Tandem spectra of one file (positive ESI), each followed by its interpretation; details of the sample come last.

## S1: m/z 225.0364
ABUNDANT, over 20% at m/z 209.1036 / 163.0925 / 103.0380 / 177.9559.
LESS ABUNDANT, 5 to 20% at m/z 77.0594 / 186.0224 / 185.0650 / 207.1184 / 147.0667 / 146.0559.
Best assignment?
Ion formula probably C8H10NaO6+. Another ion of the same compound would help confirm this. Much of the strong signal is not assigned to this ion. RT 1.0 min.

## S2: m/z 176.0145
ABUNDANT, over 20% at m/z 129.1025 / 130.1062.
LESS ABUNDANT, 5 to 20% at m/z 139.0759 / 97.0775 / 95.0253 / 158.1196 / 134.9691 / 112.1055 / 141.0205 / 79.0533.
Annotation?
No confident match or formula. RT 0.5 min.

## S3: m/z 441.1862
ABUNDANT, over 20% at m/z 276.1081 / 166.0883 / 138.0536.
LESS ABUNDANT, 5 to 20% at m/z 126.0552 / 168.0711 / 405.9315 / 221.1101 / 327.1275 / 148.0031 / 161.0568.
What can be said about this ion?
Ion C20H29N2O9+, likely [M+H]+ of C20H28N2O9; structure open. A better scan would help confirm this. (p = 0.92). RT 0.7 min.

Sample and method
Sample origin: Homo sapiens
MS platform: maXis impact HD
Extract: 90% ethanol-water
Material: stool (fecal swab)
Method: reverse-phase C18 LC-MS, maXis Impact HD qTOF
Dataset: American Gut Phase 1 - Metabolomics
